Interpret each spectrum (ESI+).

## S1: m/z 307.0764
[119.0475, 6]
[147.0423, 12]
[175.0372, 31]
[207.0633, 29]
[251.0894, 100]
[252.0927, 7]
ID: Ion formula probably C13H16NaO7+. Another ion of the same compound would help confirm this. Estimated probability 0.55. Retention time: 134 s.
Assigned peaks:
  m/z 119.0475 C8H7O+
  m/z 147.0423 C9H7O2+
  m/z 175.0372 C10H7O3+
  m/z 207.0633 C11H11O4+

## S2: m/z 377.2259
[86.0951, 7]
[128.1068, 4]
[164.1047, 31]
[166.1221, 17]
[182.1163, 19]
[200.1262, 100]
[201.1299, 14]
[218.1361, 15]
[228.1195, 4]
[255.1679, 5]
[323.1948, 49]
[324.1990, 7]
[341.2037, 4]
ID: Likely formula C17H32N2O7 ([M+H]+, ion C17H33N2O7+). Estimated probability 0.82. Retention time: 136 s.
Assigned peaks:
  m/z 86.0951 C5H12N+
  m/z 128.1068 C7H14NO+
  m/z 164.1047 C10H14NO+
  m/z 166.1221 C10H16NO+
  m/z 182.1163 C10H16NO2+
  m/z 200.1262 C10H18NO3+
  m/z 218.1361 C10H20NO4+
  m/z 255.1679 C13H23N2O3+
  m/z 323.1948 C17H27N2O4+ (3 H2O lost)
  m/z 341.2037 C17H29N2O5+ (2 H2O lost)

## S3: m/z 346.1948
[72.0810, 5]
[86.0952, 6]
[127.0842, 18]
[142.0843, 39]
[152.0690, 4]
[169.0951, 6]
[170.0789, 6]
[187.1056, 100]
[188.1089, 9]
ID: Tentatively Asp-Val-Leu, CC(C)CC(NC(=O)C(NC(=O)C(N)CC(=O)O)C(C)C)C(=O)O or a related isomer (C15H27N3O6, [M+H]+). Estimated probability 0.51. Retention time: 137 s.
Candidates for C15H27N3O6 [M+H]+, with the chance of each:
  Asp-Val-Leu, CC(C)CC(NC(=O)C(NC(=O)C(N)CC(=O)O)C(C)C)C(=O)O (0.18)
  Asp-Val-Ile, CCC(C)C(NC(=O)C(NC(=O)C(N)CC(=O)O)C(C)C)C(=O)O (0.08)
  other (0.74)
Assigned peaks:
  m/z 72.0810 C4H10N+
  m/z 86.0952 C5H12N+
  m/z 142.0843 C7H12NO2+
  m/z 152.0690 C8H10NO2+
  m/z 169.0951 C8H13N2O2+
  m/z 170.0789 C8H12NO3+
  m/z 187.1056 C8H15N2O3+

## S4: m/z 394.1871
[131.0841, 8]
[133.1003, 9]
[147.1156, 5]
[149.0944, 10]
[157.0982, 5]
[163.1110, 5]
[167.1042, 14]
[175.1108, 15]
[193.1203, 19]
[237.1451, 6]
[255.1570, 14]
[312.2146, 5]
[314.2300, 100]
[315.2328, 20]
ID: Mass differences fit SO3 to 314.2300. Low-mass fragments fit 133.1003 C10H13+. Ranked ion formulas (unconfirmed): C17H32NO7S+ 0.28. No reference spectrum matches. Retention time: 139 s.

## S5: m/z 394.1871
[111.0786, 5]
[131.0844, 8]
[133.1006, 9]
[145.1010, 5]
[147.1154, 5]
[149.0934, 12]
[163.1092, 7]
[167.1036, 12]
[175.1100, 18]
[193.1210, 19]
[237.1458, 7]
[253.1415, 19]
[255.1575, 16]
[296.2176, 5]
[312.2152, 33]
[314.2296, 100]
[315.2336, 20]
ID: Mass differences fit SO3 to 314.2296. Low-mass fragments fit 147.1154 C11H15+, 145.1010 C11H13+, 133.1006 C10H13+, 131.0844 C10H11+. No confident formula. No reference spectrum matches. Retention time: 141 s.

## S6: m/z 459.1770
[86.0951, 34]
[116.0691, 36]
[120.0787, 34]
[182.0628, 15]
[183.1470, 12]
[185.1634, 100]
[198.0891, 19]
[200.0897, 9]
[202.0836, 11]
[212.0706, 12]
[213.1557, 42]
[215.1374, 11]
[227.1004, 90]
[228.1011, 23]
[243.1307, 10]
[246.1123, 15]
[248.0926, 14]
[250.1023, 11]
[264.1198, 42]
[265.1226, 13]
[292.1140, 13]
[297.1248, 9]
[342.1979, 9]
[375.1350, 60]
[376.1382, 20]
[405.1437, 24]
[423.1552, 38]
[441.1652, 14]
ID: Mass differences fit H2O to 441.1652, 2 H2O to 423.1552, 3 H2O to 405.1437. Low-mass fragments fit 116.0691 C5H10NO2+, 86.0951 C5H12N+. Commonly read as 86.0951 (leucine or isoleucine immonium), though other structures fit. Ranked ion formulas (unconfirmed): C20H31N2O8S+ 0.13. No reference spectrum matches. Retention time: 141 s.

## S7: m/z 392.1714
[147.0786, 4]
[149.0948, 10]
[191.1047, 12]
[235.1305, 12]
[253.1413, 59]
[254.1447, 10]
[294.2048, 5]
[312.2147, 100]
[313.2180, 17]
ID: Mass differences fit SO3 to 312.2147. Ranked ion formulas (unconfirmed): C17H30NO7S+ 0.21. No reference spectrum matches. Retention time: 148 s.

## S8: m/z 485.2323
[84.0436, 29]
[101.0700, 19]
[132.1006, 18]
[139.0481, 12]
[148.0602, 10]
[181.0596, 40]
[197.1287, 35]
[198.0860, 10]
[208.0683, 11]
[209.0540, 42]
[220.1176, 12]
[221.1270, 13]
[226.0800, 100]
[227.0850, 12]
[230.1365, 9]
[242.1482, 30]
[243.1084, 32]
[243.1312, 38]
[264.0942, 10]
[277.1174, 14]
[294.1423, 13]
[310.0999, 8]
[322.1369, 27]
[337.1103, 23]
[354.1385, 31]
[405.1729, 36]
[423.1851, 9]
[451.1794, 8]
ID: Ion formula probably C20H33N6O8+. The call may need more than this one scan. Estimated probability 0.54. Retention time: 157 s.
Assigned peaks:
  m/z 84.0436 C4H6NO+
  m/z 101.0700 C4H9N2O+
  m/z 132.1006 C6H14NO2+
  m/z 181.0596 C8H9N2O3+
  m/z 198.0860 C8H12N3O3+
  m/z 221.1270 C12H17N2O2+
  m/z 226.0800 C9H12N3O4+
  m/z 230.1365 C11H20NO4+
  m/z 242.1482 C11H20N3O3+
  m/z 243.1312 C11H19N2O4+
  m/z 277.1174 C14H17N2O4+
  m/z 294.1423 C14H20N3O4+
  m/z 322.1369 C15H20N3O5+
  m/z 354.1385 C14H20N5O6+
  m/z 423.1851 C19H27N4O7+ (CH6N2O lost)

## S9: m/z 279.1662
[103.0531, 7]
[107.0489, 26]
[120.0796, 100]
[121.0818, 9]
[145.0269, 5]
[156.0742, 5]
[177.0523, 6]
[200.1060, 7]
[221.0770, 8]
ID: No confident formula. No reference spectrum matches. Retention time: 157 s.

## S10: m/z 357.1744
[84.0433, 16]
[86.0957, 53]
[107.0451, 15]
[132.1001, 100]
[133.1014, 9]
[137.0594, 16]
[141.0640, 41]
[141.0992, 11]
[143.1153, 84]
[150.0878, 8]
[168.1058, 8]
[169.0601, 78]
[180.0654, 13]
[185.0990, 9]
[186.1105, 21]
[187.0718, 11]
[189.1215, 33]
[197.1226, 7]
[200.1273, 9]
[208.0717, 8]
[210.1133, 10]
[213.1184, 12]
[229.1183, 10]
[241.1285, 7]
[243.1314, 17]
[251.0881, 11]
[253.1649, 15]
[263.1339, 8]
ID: Likely formula C15H24N4O6 ([M+H]+, ion C15H25N4O6+). Estimated probability 0.79. Retention time: 165 s.
Assigned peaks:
  m/z 84.0433 C4H6NO+
  m/z 86.0957 C5H12N+
  m/z 107.0451 C2H7N2O3+
  m/z 132.1001 C6H14NO2+
  m/z 137.0594 C8H9O2+
  m/z 141.0640 C6H9N2O2+
  m/z 169.0601 C7H9N2O3+
  m/z 180.0654 C9H10NO3+
  m/z 186.1105 C9H16NO3+
  m/z 189.1215 C8H17N2O3+
  m/z 197.1226 C5H17N4O4+
  m/z 200.1273 C10H18NO3+
  m/z 213.1184 C5H17N4O5+
  m/z 229.1183 C10H17N2O4+
  m/z 241.1285 C10H17N4O3+
  m/z 243.1314 C11H19N2O4+
  m/z 253.1649 C12H21N4O2+
  m/z 263.1339 C9H19N4O5+ (C6H6O lost)

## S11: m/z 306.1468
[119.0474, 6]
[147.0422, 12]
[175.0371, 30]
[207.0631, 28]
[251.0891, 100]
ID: Ranked ion formulas (unconfirmed): C13H25NO5P+ 0.12. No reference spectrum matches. Retention time: 166 s.

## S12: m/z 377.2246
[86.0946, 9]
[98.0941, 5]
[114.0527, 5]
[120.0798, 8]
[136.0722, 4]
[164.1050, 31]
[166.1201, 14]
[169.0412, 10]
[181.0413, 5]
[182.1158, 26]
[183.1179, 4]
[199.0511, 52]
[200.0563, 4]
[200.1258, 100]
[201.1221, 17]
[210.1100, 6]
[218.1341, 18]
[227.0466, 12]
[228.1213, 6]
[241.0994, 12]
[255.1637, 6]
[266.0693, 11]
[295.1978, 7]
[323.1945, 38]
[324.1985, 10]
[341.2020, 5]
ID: Likely formula C17H32N2O7 ([M+H]+, ion C17H33N2O7+). Estimated probability 0.78. Retention time: 167 s.
Assigned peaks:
  m/z 86.0946 C5H12N+
  m/z 120.0798 C8H10N+
  m/z 164.1050 C10H14NO+
  m/z 182.1158 C10H16NO2+
  m/z 200.1258 C10H18NO3+
  m/z 201.1221 C9H17N2O3+
  m/z 228.1213 C11H18NO4+
  m/z 241.0994 C7H17N2O7+
  m/z 295.1978 C16H27N2O3+ (CH6O4 lost)
  m/z 323.1945 C17H27N2O4+ (3 H2O lost)
  m/z 341.2020 C17H29N2O5+ (2 H2O lost)

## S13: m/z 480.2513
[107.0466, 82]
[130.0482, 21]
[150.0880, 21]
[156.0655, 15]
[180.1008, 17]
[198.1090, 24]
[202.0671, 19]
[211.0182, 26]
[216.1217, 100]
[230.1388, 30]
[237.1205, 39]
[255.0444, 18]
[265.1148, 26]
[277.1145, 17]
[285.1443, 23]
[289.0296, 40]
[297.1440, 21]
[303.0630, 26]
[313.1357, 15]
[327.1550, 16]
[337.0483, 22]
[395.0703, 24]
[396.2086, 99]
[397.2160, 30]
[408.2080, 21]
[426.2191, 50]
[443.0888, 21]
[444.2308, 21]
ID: Mass differences fit 2 H2O to 444.2308, 3 H2O to 426.2191. No confident formula. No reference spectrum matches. Retention time: 167 s.

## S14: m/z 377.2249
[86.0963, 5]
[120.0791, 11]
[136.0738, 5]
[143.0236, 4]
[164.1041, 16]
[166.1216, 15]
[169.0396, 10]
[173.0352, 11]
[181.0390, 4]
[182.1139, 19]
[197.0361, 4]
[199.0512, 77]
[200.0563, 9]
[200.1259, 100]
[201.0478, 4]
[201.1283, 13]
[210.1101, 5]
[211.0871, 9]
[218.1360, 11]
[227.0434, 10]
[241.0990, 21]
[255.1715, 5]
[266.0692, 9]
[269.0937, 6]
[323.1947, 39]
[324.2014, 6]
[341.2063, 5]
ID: Likely formula C17H32N2O7 ([M+H]+, ion C17H33N2O7+). Estimated probability 0.74. Retention time: 168 s.
Assigned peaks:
  m/z 86.0963 C5H12N+
  m/z 120.0791 C8H10N+
  m/z 136.0738 C8H10NO+
  m/z 166.1216 C10H16NO+
  m/z 200.1259 C10H18NO3+
  m/z 201.0478 C7H9N2O5+
  m/z 218.1360 C10H20NO4+
  m/z 323.1947 C17H27N2O4+ (3 H2O lost)
  m/z 341.2063 C17H29N2O5+ (2 H2O lost)

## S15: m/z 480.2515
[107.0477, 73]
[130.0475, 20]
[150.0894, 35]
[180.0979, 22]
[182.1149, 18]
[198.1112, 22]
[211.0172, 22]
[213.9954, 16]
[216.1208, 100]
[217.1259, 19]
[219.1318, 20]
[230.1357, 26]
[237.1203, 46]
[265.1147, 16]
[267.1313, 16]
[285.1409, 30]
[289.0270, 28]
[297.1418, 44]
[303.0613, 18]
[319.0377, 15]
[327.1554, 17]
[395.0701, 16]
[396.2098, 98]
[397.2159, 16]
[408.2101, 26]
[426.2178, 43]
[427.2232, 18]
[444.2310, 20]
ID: Mass differences fit 2 H2O to 444.2310, 3 H2O to 426.2178. No confident formula. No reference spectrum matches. Retention time: 170 s.

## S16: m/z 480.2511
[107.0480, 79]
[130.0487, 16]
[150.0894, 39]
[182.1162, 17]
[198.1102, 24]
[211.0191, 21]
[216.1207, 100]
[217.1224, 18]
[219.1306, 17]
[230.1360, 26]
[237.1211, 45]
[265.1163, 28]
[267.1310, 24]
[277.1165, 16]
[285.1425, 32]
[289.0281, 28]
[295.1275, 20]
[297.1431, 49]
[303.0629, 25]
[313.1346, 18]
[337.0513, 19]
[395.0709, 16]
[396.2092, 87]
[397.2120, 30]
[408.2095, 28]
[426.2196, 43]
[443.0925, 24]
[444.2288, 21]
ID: Mass differences fit 2 H2O to 444.2288, 3 H2O to 426.2196. Low-mass fragments fit 130.0487 C5H8NO3+. No confident formula. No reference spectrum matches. Retention time: 171 s.

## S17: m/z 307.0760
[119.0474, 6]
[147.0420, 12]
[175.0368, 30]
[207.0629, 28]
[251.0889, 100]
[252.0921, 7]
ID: Ranked ion formulas (unconfirmed): C13H16NaO7+ 0.10. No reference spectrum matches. Retention time: 174 s.

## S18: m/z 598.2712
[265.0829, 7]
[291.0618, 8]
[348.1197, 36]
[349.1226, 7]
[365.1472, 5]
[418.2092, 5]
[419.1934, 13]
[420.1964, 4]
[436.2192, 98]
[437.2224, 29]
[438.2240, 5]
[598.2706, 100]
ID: Tentatively O=C1C=Cc2ccc(OC3OC(CO)C(O)C(O)C3O)c(c2)Oc2ccc(cc2)C=CC(=O)NCCCNCCCCN1 or a related isomer (C31H39N3O9, [M+H]+). Likely class: Organooxygen compounds. Estimated probability 0.52. Retention time: 177 s.
Candidates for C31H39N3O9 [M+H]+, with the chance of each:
  O=C1C=Cc2ccc(OC3OC(CO)C(O)C(O)C3O)c(c2)Oc2ccc(cc2)C=CC(=O)NCCCNCCCCN1 (0.27)
  O=C1C=Cc2ccc(cc2)Oc2cc(ccc2OC2OC(CO)C(O)C(O)C2O)C=CC(=O)NCCCNCCCCN1 (in silico) (0.06)
  other (0.67)
Assigned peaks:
  m/z 265.0829 C17H13O3+
  m/z 348.1197 C21H18NO4+
  m/z 365.1472 C21H21N2O4+
  m/z 418.2092 C25H28N3O3+
  m/z 419.1934 C25H27N2O4+
  m/z 436.2192 C25H30N3O4+
  m/z 598.2706 C31H40N3O9+ (precursor)

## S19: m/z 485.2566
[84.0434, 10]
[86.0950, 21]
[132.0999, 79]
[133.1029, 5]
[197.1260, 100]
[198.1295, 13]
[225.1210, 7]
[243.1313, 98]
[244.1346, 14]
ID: Ion formula probably C22H37N4O8+. Estimated probability 0.90. Retention time: 177 s.
Assigned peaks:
  m/z 84.0434 C4H6NO+
  m/z 86.0950 C5H12N+
  m/z 197.1260 C10H17N2O2+
  m/z 225.1210 C11H17N2O3+
  m/z 243.1313 C11H19N2O4+

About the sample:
Source given for the study: food metagenome
Instrument: maXis
Sample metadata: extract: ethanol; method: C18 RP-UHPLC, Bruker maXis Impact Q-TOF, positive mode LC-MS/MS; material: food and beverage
Dataset: Global Foodomics dataset 3500
